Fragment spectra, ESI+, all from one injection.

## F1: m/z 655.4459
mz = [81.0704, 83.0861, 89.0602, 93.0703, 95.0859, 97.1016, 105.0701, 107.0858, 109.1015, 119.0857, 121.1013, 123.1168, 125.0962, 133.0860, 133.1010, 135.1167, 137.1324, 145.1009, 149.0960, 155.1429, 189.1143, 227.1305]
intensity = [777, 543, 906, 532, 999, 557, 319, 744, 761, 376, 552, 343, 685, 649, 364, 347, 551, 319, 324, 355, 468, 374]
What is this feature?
Fragments with one fitting formula: 155.1429 C10H19O+, 145.1009 C11H13+, 137.1324 C10H17+, 135.1167 C10H15+, 123.1168 C9H15+, 119.0857 C9H11+, 109.1015 C8H13+, 107.0858 C8H11+, 105.0701 C8H9+, 97.1016 C7H13+, 95.0859 C7H11+, 93.0703 C7H9+, 89.0602 C4H9O2+, 83.0861 C6H11+, 81.0704 C6H9+. Elutes at 5.6 min.

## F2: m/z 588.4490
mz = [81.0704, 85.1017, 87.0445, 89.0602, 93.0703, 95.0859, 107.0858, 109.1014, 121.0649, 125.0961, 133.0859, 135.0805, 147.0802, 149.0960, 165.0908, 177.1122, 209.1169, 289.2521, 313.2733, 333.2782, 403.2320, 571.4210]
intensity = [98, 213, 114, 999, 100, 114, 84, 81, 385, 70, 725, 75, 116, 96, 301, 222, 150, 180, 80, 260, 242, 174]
ion = ["C6H9+", "C6H13+", "C4H7O2+", "", "C7H9+", "C7H11+", "C8H11+", "C8H13+", "C8H9O+", "", "", "", "C10H11O+", "", "C10H13O2+", "", "C12H17O3+", "C20H33O+", "C19H37O3+", "", "C20H35O8+ (C12H27N lost)", "C32H59O8+ (NH3 lost)"]
Best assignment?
Ion formula probably C32H62NO8+. Elutes at 5.7 min.
Chance of each structure for C32H58O8 [M+NH4]+: CCCCCCCCCCCCc1ccc(OCCOCCOCCOCCOCCOCCOCCO)cc1, p=0.40; other, p=0.60

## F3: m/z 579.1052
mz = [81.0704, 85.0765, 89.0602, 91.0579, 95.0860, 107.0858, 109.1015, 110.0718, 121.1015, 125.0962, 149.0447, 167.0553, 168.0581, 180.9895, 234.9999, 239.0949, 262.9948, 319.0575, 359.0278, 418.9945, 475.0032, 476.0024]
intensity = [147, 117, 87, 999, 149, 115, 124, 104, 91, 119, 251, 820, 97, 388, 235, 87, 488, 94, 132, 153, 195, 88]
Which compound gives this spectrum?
Fragments with one fitting formula: 149.0447 C5H9O5+, 109.1015 C8H13+, 107.0858 C8H11+, 95.0860 C7H11+, 89.0602 C4H9O2+, 85.0765 C4H9N2+, 81.0704 C6H9+. Elutes at 5.8 min.

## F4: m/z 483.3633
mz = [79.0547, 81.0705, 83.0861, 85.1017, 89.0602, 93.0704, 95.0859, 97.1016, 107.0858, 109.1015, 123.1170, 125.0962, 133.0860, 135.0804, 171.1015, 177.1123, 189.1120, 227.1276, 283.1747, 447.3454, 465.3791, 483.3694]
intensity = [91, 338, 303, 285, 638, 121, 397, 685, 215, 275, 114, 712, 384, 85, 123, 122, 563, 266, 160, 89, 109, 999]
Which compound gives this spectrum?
Fragments with one fitting formula: 171.1015 C9H15O3+, 123.1170 C9H15+, 109.1015 C8H13+, 107.0858 C8H11+, 97.1016 C7H13+, 95.0859 C7H11+, 93.0704 C7H9+, 89.0602 C4H9O2+, 85.1017 C6H13+, 83.0861 C6H11+, 81.0705 C6H9+, 79.0547 C6H7+. Elutes at 5.9 min.

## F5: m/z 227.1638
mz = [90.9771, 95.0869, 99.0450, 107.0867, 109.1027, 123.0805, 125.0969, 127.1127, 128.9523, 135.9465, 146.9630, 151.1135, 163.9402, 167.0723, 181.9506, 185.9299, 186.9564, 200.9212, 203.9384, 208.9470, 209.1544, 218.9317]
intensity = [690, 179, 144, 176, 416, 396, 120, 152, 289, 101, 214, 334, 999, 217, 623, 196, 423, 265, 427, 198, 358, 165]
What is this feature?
Composition C13H23O3+; not identified further. This scan alone may not settle the call. Some main peaks are unassigned, so the spectrum may be mixed. Elutes at 8.2 min.

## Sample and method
Source given for the study: drinking fountain
Instrument: Q Exactive
Preparation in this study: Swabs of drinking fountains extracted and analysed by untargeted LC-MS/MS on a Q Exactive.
Setting: public drinking fountain
Material: drinking fountain swab
Data set: Wide MS Course Human Habitat Group 5
Keywords: Metabolomics, Meta-metabolimcs
MassIVE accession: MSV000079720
